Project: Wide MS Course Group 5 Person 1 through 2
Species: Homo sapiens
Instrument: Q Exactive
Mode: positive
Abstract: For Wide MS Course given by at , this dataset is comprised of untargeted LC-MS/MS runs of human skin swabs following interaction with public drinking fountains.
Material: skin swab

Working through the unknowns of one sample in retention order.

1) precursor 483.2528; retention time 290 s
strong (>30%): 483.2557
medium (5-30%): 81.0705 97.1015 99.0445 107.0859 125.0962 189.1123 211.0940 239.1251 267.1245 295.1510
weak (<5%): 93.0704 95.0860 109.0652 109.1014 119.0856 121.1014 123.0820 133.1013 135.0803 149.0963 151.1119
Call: Best ion formula, uncertain: C23H40NaO9+.
Peak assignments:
  81.0705 = C6H9+
  93.0704 = C7H9+
  95.0860 = C7H11+
  97.1015 = C7H13+
  99.0445 = C5H7O2+
  107.0859 = C8H11+
  109.0652 = C7H9O+
  109.1014 = C8H13+
  119.0856 = C9H11+
  121.1014 = C9H13+
  125.0962 = C8H13O+
  133.1013 = C10H13+
  135.0803 = C9H11O+
  149.0963 = C10H13O+
  151.1119 = C10H15O+
  189.1123 = C9H17O4+
  211.0940 = C9H16NaO4+
  239.1251 = C11H20NaO4+
  295.1510 = C14H24NaO5+
  483.2557 = C23H40NaO9+ (precursor)

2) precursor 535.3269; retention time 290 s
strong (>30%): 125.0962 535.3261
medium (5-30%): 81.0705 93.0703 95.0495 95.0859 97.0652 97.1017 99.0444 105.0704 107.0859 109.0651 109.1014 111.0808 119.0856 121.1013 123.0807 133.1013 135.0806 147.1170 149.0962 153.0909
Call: Ranked ion formulas (unconfirmed): C30H47O8+, score 0.75. Under C30H47O8+: peaks explained: 153.0909 C9H13O2+, 149.0962 C10H13O+, 147.1170 C11H15+, 135.0806 C9H11O+, 133.1013 C10H13+, 125.0962 C8H13O+, 123.0807 C8H11O+, 121.1013 C9H13+, 119.0856 C9H11+, 111.0808 C7H11O+, 109.1014 C8H13+, 109.0651 C7H9O+, 107.0859 C8H11+, 105.0704 C8H9+, 99.0444 C5H7O2+, 97.1017 C7H13+, 97.0652 C6H9O+, 95.0859 C7H11+, 95.0495 C6H7O+, 93.0703 C7H9+, 81.0705 C6H9+. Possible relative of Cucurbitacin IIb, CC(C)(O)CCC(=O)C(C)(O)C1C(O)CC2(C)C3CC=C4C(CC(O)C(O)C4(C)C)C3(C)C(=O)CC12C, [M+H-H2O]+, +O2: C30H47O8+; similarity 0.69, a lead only.

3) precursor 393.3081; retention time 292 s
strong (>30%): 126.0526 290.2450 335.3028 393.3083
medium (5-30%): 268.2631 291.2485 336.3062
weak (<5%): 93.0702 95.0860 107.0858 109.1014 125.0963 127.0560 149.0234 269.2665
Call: [M+Na]+ of C21H42N2O3; probably Myristamidopropyl betaine, CCCCCCCCCCCCCC(=O)NCCC[N+](C)(C)CC(=O)[O-] or a near isomer. Class: Carboxylic acids and derivatives.
Peak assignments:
  93.0702 = C7H9+
  95.0860 = C7H11+
  107.0858 = C8H11+
  109.1014 = C8H13+
  125.0963 = C8H13O+
  126.0526 = C4H9NNaO2+
  268.2631 = C17H34NO+
  290.2450 = C17H33NNaO+
  335.3028 = C19H40N2NaO+ (loss of C2H2O2)
  393.3083 = C21H42N2NaO3+ (precursor)
Possible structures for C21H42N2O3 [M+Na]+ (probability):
  71% Myristamidopropyl betaine, CCCCCCCCCCCCCC(=O)NCCC[N+](C)(C)CC(=O)[O-]
  29% other

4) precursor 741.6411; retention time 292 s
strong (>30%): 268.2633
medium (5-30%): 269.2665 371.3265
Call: Best ion formula, uncertain: C42H85N4O6+.
Peak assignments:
  268.2633 = C17H34NO+
  371.3265 = C21H43N2O3+
Possible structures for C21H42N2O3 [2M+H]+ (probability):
  30% Myristamidopropyl betaine, CCCCCCCCCCCCCC(=O)NCCC[N+](C)(C)CC(=O)[O-]
  70% other

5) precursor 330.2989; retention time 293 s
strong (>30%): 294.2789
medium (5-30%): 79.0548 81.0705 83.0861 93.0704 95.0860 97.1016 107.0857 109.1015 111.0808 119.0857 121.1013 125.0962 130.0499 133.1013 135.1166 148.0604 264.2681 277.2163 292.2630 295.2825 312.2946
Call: Best ion formula, uncertain: C19H40NO3+.
Peak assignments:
  79.0548 = C6H7+
  81.0705 = C6H9+
  83.0861 = C6H11+
  93.0704 = C7H9+
  95.0860 = C7H11+
  97.1016 = C7H13+
  107.0857 = C8H11+
  109.1015 = C8H13+
  111.0808 = C7H11O+
  119.0857 = C9H11+
  121.1013 = C9H13+
  125.0962 = C8H13O+
  133.1013 = C10H13+
  135.1166 = C10H15+
  264.2681 = C18H34N+ (loss of CH6O3)
  294.2789 = C19H36NO+ (loss of 2 H2O)

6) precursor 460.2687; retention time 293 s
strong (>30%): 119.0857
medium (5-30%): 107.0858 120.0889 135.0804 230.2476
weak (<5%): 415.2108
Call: Ranked ion formulas (unconfirmed): C26H38NO6+, score 0.57. Under C26H38NO6+: fragments: 415.2108 C24H31O6+, 230.2476 C14H32NO+, 135.0804 C9H11O+, 119.0857 C9H11+, 107.0858 C8H11+. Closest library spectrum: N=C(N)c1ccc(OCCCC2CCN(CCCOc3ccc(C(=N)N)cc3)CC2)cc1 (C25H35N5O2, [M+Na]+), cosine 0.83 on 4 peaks; too weak to name it.

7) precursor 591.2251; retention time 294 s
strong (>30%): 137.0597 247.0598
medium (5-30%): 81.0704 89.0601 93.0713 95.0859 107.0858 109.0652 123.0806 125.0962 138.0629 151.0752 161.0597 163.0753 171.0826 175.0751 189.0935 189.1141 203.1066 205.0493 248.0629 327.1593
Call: Small ions: 109.0652 C7H9O+, 107.0858 C8H11+, 95.0859 C7H11+, 89.0601 C4H9O2+, 81.0704 C6H9+.

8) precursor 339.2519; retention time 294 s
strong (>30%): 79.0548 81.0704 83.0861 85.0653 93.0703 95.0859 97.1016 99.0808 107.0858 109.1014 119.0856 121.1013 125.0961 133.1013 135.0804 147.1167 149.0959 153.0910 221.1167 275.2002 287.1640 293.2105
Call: Ion C20H35O4+, likely [M+H]+ of C20H34O4; structure open.
Peak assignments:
  79.0548 = C6H7+
  81.0704 = C6H9+
  83.0861 = C6H11+
  85.0653 = C5H9O+
  93.0703 = C7H9+
  95.0859 = C7H11+
  97.1016 = C7H13+
  99.0808 = C6H11O+
  107.0858 = C8H11+
  109.1014 = C8H13+
  119.0856 = C9H11+
  121.1013 = C9H13+
  125.0961 = C8H13O+
  133.1013 = C10H13+
  135.0804 = C9H11O+
  147.1167 = C11H15+
  149.0959 = C10H13O+
  153.0910 = C9H13O2+
  275.2002 = C18H27O2+ (loss of C2H8O2)
  293.2105 = C18H29O3+ (loss of C2H6O)

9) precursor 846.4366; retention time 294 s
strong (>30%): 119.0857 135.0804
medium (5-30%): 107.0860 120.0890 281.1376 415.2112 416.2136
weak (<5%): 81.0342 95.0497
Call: Small ions: 119.0857 C9H11+, 107.0860 C8H11+.

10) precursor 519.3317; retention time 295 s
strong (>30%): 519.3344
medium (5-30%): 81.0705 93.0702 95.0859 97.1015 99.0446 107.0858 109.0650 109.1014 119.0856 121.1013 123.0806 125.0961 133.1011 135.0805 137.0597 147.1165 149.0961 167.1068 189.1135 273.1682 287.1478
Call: Best ion formula, uncertain: C30H47O7+. The call may need more than this one scan.
Peak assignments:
  81.0705 = C6H9+
  93.0702 = C7H9+
  95.0859 = C7H11+
  97.1015 = C7H13+
  99.0446 = C5H7O2+
  107.0858 = C8H11+
  109.0650 = C7H9O+
  109.1014 = C8H13+
  119.0856 = C9H11+
  121.1013 = C9H13+
  123.0806 = C8H11O+
  125.0961 = C8H13O+
  133.1011 = C10H13+
  135.0805 = C9H11O+
  137.0597 = C8H9O2+
  147.1165 = C11H15+
  149.0961 = C10H13O+
  167.1068 = C10H15O2+
  273.1682 = C14H25O5+
  287.1478 = C14H23O6+
  519.3344 = C30H47O7+ (precursor)

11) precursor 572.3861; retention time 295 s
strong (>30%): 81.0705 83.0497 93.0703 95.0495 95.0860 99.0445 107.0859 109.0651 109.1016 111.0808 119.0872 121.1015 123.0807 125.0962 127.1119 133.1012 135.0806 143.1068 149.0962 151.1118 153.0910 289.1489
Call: Small ions: 135.0806 C9H11O+, 133.1012 C10H13+, 123.0807 C8H11O+, 121.1015 C9H13+, 111.0808 C7H11O+, 109.1016 C8H13+, 109.0651 C7H9O+, 107.0859 C8H11+, 99.0445 C5H7O2+, 95.0860 C7H11+, 95.0495 C6H7O+, 93.0703 C7H9+, 83.0497 C5H7O+, 81.0705 C6H9+.

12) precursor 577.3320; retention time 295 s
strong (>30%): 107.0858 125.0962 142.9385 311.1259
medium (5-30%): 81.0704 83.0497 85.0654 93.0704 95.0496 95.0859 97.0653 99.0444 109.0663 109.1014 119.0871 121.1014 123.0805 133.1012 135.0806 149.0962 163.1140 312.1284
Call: Small ions: 133.1012 C10H13+, 121.1014 C9H13+, 109.1014 C8H13+, 107.0858 C8H11+, 99.0444 C5H7O2+, 97.0653 C6H9O+, 95.0859 C7H11+, 95.0496 C6H7O+, 93.0704 C7H9+, 85.0654 C5H9O+, 83.0497 C5H7O+, 81.0704 C6H9+.

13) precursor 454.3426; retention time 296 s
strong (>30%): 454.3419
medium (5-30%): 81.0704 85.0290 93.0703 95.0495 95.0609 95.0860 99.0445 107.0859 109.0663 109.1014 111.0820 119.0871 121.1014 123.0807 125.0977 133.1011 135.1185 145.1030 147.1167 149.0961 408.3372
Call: Neutral losses: CH2O2 to 408.3372. Ranked ion formulas (unconfirmed): C28H44N3O2+, score 0.63. Top candidate: [M+H]+ of C28H43N3O2. Under C28H44N3O2+: fragment formulas: 408.3372 C27H42N3+, 149.0961 C10H13O+, 147.1167 C11H15+, 133.1011 C10H13+, 123.0807 C8H11O+, 121.1014 C9H13+, 109.1014 C8H13+, 107.0859 C8H11+, 99.0445 C5H7O2+, 95.0860 C7H11+, 95.0609 C5H7N2+, 95.0495 C6H7O+, 93.0703 C7H9+, 85.0290 C4H5O2+, 81.0704 C6H9+.

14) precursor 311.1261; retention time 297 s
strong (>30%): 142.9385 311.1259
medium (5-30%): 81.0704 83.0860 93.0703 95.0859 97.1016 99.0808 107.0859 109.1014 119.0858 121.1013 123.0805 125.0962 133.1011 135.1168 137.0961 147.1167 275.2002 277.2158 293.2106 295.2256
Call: Small ions: 147.1167 C11H15+, 135.1168 C10H15+, 133.1011 C10H13+, 121.1013 C9H13+, 119.0858 C9H11+, 109.1014 C8H13+, 107.0859 C8H11+, 99.0808 C6H11O+, 97.1016 C7H13+, 95.0859 C7H11+, 93.0703 C7H9+, 83.0860 C6H11+, 81.0704 C6H9+.

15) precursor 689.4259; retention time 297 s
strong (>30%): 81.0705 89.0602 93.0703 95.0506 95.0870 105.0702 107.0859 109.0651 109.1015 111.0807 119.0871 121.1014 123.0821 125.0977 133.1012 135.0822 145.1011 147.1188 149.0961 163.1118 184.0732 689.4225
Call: Small ions: 145.1011 C11H13+, 133.1012 C10H13+, 121.1014 C9H13+, 111.0807 C7H11O+, 109.1015 C8H13+, 109.0651 C7H9O+, 107.0859 C8H11+, 105.0702 C8H9+, 93.0703 C7H9+, 89.0602 C4H9O2+, 81.0705 C6H9+. Often a marker: 89.0602 (polyethylene glycol unit); isomers are possible.

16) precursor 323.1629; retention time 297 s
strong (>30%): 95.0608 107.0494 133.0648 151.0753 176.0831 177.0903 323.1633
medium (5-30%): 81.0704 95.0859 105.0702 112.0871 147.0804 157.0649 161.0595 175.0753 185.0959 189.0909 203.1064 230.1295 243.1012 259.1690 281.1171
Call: Neutral losses: C3H6 to 281.1171. Small ions: 107.0494 C7H7O+, 105.0702 C8H9+, 95.0859 C7H11+, 95.0608 C5H7N2+, 81.0704 C6H9+.

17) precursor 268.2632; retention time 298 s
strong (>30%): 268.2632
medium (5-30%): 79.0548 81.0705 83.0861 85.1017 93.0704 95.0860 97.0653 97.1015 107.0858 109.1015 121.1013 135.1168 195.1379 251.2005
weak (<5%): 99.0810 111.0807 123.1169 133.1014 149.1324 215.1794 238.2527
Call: Best ion formula, uncertain: C17H34NO+. The call may need more than this one scan.
Peak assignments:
  79.0548 = C6H7+
  81.0705 = C6H9+
  83.0861 = C6H11+
  85.1017 = C6H13+
  93.0704 = C7H9+
  95.0860 = C7H11+
  97.0653 = C6H9O+
  97.1015 = C7H13+
  99.0810 = C6H11O+
  107.0858 = C8H11+
  109.1015 = C8H13+
  111.0807 = C7H11O+
  121.1013 = C9H13+
  123.1169 = C9H15+
  133.1014 = C10H13+
  135.1168 = C10H15+
  238.2527 = C16H32N+ (loss of CH2O)
  268.2632 = C17H34NO+ (precursor)
Possible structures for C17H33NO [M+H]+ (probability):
  20% N-[(E)-pentadec-2-enyl]acetamide, CCCCCCCCCCCCC=CCNC(C)=O
  80% other

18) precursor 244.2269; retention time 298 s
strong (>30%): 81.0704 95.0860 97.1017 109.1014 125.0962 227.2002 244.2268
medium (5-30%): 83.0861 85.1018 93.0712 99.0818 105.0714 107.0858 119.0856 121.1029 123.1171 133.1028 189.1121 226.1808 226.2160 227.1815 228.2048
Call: Tentatively N-lauroylethanolamine, CCCCCCCCCCCC(=O)NCCO or a related isomer (C14H29NO2, [M+H]+).
Peak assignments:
  81.0704 = C6H9+
  83.0861 = C6H11+
  85.1018 = C6H13+
  95.0860 = C7H11+
  97.1017 = C7H13+
  107.0858 = C8H11+
  109.1014 = C8H13+
  119.0856 = C9H11+
  123.1171 = C9H15+
  125.0962 = C8H13O+
  226.2160 = C14H28NO+ (loss of H2O)
  227.2002 = C14H27O2+ (loss of NH3)
  244.2268 = C14H30NO2+ (precursor)

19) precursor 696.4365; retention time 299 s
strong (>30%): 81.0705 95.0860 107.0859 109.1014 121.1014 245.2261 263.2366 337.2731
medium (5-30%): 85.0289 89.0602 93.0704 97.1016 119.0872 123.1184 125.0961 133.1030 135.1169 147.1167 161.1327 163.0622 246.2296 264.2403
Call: Small ions: 161.1327 C12H17+, 147.1167 C11H15+, 135.1169 C10H15+, 121.1014 C9H13+, 109.1014 C8H13+, 107.0859 C8H11+, 97.1016 C7H13+, 95.0860 C7H11+, 93.0704 C7H9+, 89.0602 C4H9O2+, 85.0289 C4H5O2+, 81.0705 C6H9+. Often a marker: 89.0602 (polyethylene glycol unit); isomers are possible.

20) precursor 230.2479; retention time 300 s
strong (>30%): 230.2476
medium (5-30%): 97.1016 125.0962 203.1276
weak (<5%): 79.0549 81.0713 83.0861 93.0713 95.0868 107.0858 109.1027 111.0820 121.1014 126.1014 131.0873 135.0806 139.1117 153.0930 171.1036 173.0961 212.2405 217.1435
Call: The ion is C14H32NO+.

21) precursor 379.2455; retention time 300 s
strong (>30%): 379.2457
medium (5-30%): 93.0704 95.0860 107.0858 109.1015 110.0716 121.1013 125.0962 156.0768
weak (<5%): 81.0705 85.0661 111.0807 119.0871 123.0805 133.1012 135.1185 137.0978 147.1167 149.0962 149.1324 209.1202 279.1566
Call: Ion C20H36NaO5+, likely [M+Na]+ of C20H36O5; structure open. A better scan would help confirm this.
Peak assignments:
  81.0705 = C6H9+
  93.0704 = C7H9+
  95.0860 = C7H11+
  107.0858 = C8H11+
  109.1015 = C8H13+
  111.0807 = C7H11O+
  121.1013 = C9H13+
  123.0805 = C8H11O+
  125.0962 = C8H13O+
  133.1012 = C10H13+
  147.1167 = C11H15+
  149.0962 = C10H13O+
  149.1324 = C11H17+
  279.1566 = C14H24NaO4+
  379.2457 = C20H36NaO5+ (precursor)

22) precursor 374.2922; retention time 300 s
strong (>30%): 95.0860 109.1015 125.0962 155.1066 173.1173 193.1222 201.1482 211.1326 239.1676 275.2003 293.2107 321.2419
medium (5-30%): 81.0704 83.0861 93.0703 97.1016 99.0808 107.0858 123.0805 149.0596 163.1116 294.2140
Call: Small ions: 109.1015 C8H13+, 107.0858 C8H11+, 99.0808 C6H11O+, 97.1016 C7H13+, 95.0860 C7H11+, 93.0703 C7H9+, 83.0861 C6H11+, 81.0704 C6H9+.
